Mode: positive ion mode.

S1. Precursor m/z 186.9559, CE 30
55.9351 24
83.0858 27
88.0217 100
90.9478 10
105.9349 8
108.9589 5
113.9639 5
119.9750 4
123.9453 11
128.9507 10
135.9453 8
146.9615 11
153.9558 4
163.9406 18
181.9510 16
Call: Reads as inorganic or metal-containing ion. The spectrum may be mixed. Retention time: 19.7 min.

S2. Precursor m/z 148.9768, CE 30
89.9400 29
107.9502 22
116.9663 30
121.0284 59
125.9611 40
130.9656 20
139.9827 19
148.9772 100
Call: Reads as inorganic or metal-containing ion. The spectrum may be mixed. Retention time: 19.7 min.

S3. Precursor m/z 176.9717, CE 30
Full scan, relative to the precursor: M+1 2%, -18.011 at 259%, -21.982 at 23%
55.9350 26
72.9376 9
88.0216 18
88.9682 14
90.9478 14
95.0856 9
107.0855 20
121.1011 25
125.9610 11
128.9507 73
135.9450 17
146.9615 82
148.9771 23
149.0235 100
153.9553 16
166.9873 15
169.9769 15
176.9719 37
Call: Reads as inorganic or metal-containing ion. Retention time: 19.8 min.

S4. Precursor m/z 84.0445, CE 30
55.0549 3
56.0502 45 C3H6N+ (loss of CO)
67.0551 3
69.9976 2
84.0446 100 C4H6NO+ precursor
Call: C4H6NO+; most likely C4H5NO as [M+H]+. No structure assigned. The spectrum may be mixed. Retention time: 19.8 min.

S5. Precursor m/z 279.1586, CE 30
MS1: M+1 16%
57.0705 13 C4H9+
87.0444 5 C4H7O2+
149.0234 100 C8H5O3+
167.0340 4 C8H7O4+
Call: Tentatively MEHP, CCCCC(CC)COC(=O)c1ccccc1C(=O)O or a related isomer (C16H22O4, [M+H]+). Likely class: Benzene and substituted derivatives. Retention time: 19.8 min.
Candidates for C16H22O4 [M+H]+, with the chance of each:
MEHP, CCCCC(CC)COC(=O)c1ccccc1C(=O)O (0.34)
Octyl hydrogen phthalate, CCCCCCCCOC(=O)c1ccccc1C(=O)O (0.04)
none of these (0.62)

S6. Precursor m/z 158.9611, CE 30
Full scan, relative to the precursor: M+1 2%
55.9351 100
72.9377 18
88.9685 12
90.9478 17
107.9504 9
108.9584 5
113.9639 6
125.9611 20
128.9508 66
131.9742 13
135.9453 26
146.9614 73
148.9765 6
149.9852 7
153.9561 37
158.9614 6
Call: Reads as inorganic or metal-containing ion. Retention time: 19.8 min.

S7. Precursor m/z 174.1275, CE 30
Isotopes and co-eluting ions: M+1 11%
87.0443 3
88.0216 3
118.0652 6 C8H8N+ (loss of C4H8)
132.0807 17 C9H10N+ (loss of C3H6)
144.0808 3 C10H10N+ (loss of C2H6)
145.0887 3 C10H11N+•
159.1040 4 C11H13N+•
174.1279 100 C12H16N+ precursor
Call: Likely 2,2,4-Trimethyl-1,2-dihydroquinoline, CC1=CC(C)(C)Nc2ccccc21 or a close isomer (C12H15N, [M+H]+). Likely class: Quinolines and derivatives. Retention time: 19.9 min.
Candidates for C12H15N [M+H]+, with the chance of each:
2,2,4-Trimethyl-1,2-dihydroquinoline, CC1=CC(C)(C)Nc2ccccc21 (0.47)
none of these (0.53)

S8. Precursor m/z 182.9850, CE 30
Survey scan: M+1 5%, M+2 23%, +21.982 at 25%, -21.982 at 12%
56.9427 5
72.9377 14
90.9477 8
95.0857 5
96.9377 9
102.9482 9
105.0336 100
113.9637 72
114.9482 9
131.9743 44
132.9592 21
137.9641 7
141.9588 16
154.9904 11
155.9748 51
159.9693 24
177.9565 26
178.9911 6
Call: Reads as inorganic or metal-containing ion. Retention time: 19.9 min.

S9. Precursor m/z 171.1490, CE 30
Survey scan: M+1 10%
55.0549 10 C4H7+
57.0705 4 C4H9+
69.0705 20 C5H9+
72.0449 78 C3H6NO+ (loss of C6H13N)
83.0858 28 C6H11+ (loss of C3H8N2O)
89.0711 98 C3H9N2O+ (loss of C6H10)
125.1323 5
125.9611 5
130.9666 9
148.9772 26
166.9875 8
171.1493 100 C9H19N2O+ precursor
Call: C9H19N2O+; most likely C9H18N2O as [M+H]+. No structure assigned. Retention time: 19.9 min.
Candidates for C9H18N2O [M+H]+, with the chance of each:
3-Cyclohexyl-1,1-dimethylurea, CN(C)C(=O)NC1CCCCC1 (0.49)
none of these (0.51)

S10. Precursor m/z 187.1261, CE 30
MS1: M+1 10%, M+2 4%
55.0549 4 C4H7+
55.9350 20
83.0857 22 C6H11+
88.0216 100 C3H6NS+ (loss of C6H13N)
90.9477 8
105.0479 5 C3H9N2S+ (loss of C6H10)
105.9348 6
119.9752 5
123.9452 10
128.9504 10
135.9452 4
136.9530 5
142.0688 5 C7H12NS+ (loss of C2H7N)
146.9615 12
163.9402 18
181.9505 18
187.1264 45 C9H19N2S+ precursor
Call: Tentatively 3-cyclohexyl-1,1-dimethylthiourea, CN(C)C(=S)NC1CCCCC1 or a related isomer (C9H18N2S, [M+H]+). Retention time: 20.0 min.
Candidates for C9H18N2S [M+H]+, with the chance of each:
3-cyclohexyl-1,1-dimethylthiourea, CN(C)C(=S)NC1CCCCC1 (0.35)
none of these (0.65)

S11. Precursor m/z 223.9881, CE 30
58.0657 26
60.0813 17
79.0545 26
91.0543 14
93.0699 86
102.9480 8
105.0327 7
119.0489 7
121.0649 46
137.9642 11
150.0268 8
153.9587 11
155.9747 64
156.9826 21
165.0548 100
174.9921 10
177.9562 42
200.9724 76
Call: No confident formula. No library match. The spectrum may be mixed. Retention time: 20.0 min.

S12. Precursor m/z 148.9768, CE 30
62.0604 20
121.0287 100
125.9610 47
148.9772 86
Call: Reads as inorganic or metal-containing ion. This scan alone may not settle the call. The spectrum may be mixed. Retention time: 20.0 min.

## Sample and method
Acquired on: Thermo Scientific Q Exactive Plus
